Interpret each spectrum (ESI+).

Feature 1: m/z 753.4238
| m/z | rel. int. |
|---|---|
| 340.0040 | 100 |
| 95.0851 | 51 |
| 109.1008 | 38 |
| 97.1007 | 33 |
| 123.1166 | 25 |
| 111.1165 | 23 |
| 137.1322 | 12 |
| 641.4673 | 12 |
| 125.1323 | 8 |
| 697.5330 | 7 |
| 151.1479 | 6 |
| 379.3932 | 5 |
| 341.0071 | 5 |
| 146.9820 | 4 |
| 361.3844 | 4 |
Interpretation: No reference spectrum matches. No formula scored well. Fragments with one fitting formula: 151.1479 C11H19+, 137.1322 C10H17+, 125.1323 C9H17+, 123.1166 C9H15+, 111.1165 C8H15+, 109.1008 C8H13+, 97.1007 C7H13+, 95.0851 C7H11+. Eluted at 64.1 min.

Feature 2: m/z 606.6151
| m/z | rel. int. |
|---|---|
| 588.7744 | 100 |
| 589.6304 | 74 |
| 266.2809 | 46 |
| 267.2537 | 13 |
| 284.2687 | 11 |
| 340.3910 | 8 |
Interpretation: The ion is C40H80NO2+. A better scan would help confirm this. Much of the strong signal is not assigned to this ion. Eluted at 64.2 min.

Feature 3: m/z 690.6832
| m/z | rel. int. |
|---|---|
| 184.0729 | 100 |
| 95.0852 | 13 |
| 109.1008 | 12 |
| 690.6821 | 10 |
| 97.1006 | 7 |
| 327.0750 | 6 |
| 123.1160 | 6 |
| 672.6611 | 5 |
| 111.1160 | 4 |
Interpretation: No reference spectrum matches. No formula scored well. Fragments with one fitting formula: 123.1160 C9H15+, 109.1008 C8H13+, 97.1006 C7H13+, 95.0852 C7H11+. Eluted at 64.2 min.

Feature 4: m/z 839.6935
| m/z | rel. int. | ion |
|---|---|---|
| 656.6304 | 100 |  |
| 146.9817 | 81 | C2H5NaO4P+ |
| 292.2995 | 41 | C20H38N+ |
| 293.3030 | 31 |  |
| 657.6337 | 29 |  |
| 634.6487 | 23 | C42H84NO2+ |
| 780.6224 | 16 | C44H88NNaO6P+ (C3H9N lost) |
| 184.0731 | 12 |  |
| 280.2996 | 9 | C19H38N+ |
| 635.6526 | 7 |  |
| 281.3030 | 5 |  |
| 781.6285 | 5 |  |
Interpretation: Tentatively the lipid SM 42:0;O2 (C47H97N2O6P, [M+Na]+). Estimated probability 0.58. Eluted at 64.4 min.

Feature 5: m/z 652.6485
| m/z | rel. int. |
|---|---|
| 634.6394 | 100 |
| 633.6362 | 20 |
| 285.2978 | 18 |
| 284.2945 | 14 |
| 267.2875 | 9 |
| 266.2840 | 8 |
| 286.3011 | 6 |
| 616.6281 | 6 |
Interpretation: Tentative composition C42H84NO3+. The selected precursor is its M+2 isotope peak. Eluted at 64.5 min.

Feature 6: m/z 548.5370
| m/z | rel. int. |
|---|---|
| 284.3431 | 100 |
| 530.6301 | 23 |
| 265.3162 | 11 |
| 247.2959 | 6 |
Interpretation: The ion is C36H70NO2+. A better scan would help confirm this. Much of the strong signal is not assigned to this ion. Eluted at 64.6 min.

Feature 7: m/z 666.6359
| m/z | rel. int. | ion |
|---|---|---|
| 311.2939 | 100 | C20H39O2+ |
| 498.2739 | 13 |  |
| 497.2715 | 12 |  |
| 554.3364 | 11 |  |
| 648.6729 | 7 |  |
| 283.2627 | 6 | C18H35O2+ |
| 553.3318 | 5 |  |
| 496.2665 | 5 |  |
| 309.2778 | 4 | C20H37O2+ |
| 550.8670 | 4 |  |
Interpretation: Tentative composition C42H84NO4+. Eluted at 64.7 min.

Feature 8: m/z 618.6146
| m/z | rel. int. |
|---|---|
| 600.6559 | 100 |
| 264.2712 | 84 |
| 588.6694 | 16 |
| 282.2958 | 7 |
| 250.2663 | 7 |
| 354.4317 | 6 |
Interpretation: The ion is C41H80NO2+. A better scan would help confirm this. Eluted at 64.8 min.

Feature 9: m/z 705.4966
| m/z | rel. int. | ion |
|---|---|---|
| 579.3596 | 100 | C36H52O4P+ |
| 705.4998 | 83 | C45H70O4P+ (precursor) |
| 453.2187 | 62 | C27H34O4P+ |
| 580.3626 | 23 |  |
| 327.0780 | 21 | C18H16O4P+ |
| 454.2224 | 10 |  |
| 184.0732 | 4 |  |
Interpretation: Ion C45H70O4P+, likely [M+H]+ of C45H69O4P; structure open. Likely class: Organic phosphoric acids and derivatives. Estimated probability 0.71. Eluted at 64.8 min.
Structure candidates for C45H69O4P [M+H]+, most likely first: tris(4-nonylphenyl) phosphate, CCCCCCCCCc1ccc(OP(=O)(Oc2ccc(CCCCCCCCC)cc2)Oc2ccc(CCCCCCCCC)cc2)cc1, p=9% | tris(2-nonylphenyl) phosphate, CCCCCCCCCc1ccccc1OP(=O)(Oc1ccccc1CCCCCCCCC)Oc1ccccc1CCCCCCCCC, p=8% | tris[2-(7-methyloctyl)phenyl] phosphate, CC(C)CCCCCCc1ccccc1OP(=O)(Oc1ccccc1CCCCCCC(C)C)Oc1ccccc1CCCCCCC(C)C, p=4% | not listed, p=79%

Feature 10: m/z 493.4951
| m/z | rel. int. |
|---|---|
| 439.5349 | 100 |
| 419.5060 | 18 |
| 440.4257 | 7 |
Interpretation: Tentative composition C33H65O2+. A better scan would help confirm this. Much of the strong signal is not assigned to this ion. Eluted at 64.9 min.

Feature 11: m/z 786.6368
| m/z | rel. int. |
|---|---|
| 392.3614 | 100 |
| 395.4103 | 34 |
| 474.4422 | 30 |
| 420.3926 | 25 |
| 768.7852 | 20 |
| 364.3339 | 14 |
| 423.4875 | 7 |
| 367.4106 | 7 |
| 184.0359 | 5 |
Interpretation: The ion is C45H89NO7P+. A better scan would help confirm this. Eluted at 64.9 min.

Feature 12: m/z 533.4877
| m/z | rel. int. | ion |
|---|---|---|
| 533.4898 | 100 | C33H66NaO3+ (precursor) |
| 109.1009 | 7 | C8H13+ |
| 95.0852 | 6 | C7H11+ |
| 284.2945 | 6 |  |
| 123.1167 | 5 | C9H15+ |
| 97.1006 | 5 | C7H13+ |
| 309.2778 | 3 | C20H37O2+ |
| 111.1166 | 3 | C8H15+ |
| 270.3148 | 3 |  |
| 135.1164 | 2 | C10H15+ |
| 268.2623 | 2 |  |
| 137.1324 | 2 | C10H17+ |
| 121.1010 | 2 | C9H13+ |
| 483.4910 | 2 |  |
| 163.1480 | 2 | C12H19+ |
| 149.1327 | 2 | C11H17+ |
| 227.2009 | 2 | C14H27O2+ |
| 516.5551 | 2 |  |
Interpretation: Tentative composition C33H66NaO3+. This ion alone may not settle the call. Estimated probability 0.84. Eluted at 64.9 min.

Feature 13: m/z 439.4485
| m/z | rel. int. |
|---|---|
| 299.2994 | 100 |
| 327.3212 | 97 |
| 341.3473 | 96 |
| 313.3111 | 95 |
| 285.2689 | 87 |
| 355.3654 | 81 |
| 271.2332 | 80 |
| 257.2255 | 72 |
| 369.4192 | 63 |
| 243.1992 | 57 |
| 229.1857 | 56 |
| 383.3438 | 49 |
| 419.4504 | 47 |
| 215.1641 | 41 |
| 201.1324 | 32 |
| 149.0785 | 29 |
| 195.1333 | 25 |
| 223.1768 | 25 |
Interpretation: Tentative composition C29H59O2+. A better scan would help confirm this. Much of the strong signal is not assigned to this ion. Eluted at 65.0 min.

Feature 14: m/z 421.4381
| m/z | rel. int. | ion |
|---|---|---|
| 95.0852 | 100 | C7H11+ |
| 109.1009 | 75 | C8H13+ |
| 97.1008 | 72 | C7H13+ |
| 421.4411 | 43 | C29H57O+ (precursor) |
| 111.1165 | 39 | C8H15+ |
| 322.3469 | 36 |  |
| 123.1166 | 35 | C9H15+ |
| 323.3498 | 32 |  |
| 137.1323 | 19 | C10H17+ |
| 402.4165 | 14 |  |
| 125.1323 | 13 | C9H17+ |
| 337.3458 | 9 | C23H45O+ (C6H12 lost) |
| 99.0798 | 8 | C6H11O+ |
| 151.1477 | 8 | C11H19+ |
| 403.4258 | 7 |  |
| 165.1643 | 6 | C12H21+ |
| 121.1014 | 5 | C9H13+ |
| 98.1043 | 4 |  |
Interpretation: Ion C29H57O+, likely [M+H]+ of C29H56O; structure open. Estimated probability 0.76. Eluted at 65.0 min.
Structure candidates for C29H56O [M+H]+, most likely first: nonacos-10-en-2-one, CCCCCCCCCCCCCCCCCCC=CCCCCCCCC(C)=O, p=18% | not listed, p=82%

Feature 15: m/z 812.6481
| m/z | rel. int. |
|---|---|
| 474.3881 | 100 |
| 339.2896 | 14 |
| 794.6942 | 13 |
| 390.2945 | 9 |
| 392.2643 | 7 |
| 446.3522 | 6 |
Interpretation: The ion is C47H91NO7P+. A better scan would help confirm this. Eluted at 65.1 min.

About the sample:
Species: Homo sapiens
Acquired on: LTQ Orbitrap Velos
Preparation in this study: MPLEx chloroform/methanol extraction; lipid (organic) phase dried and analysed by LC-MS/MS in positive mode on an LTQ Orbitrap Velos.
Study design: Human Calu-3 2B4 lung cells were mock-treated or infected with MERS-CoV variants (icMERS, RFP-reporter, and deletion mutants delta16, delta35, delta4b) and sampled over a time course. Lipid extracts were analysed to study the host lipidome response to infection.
Run details: time: 18 hours; material: Calu-3 2B4 cells; method: lipidomics, positive mode; treatment: MERS-CoV delta35 mutant infection
Project: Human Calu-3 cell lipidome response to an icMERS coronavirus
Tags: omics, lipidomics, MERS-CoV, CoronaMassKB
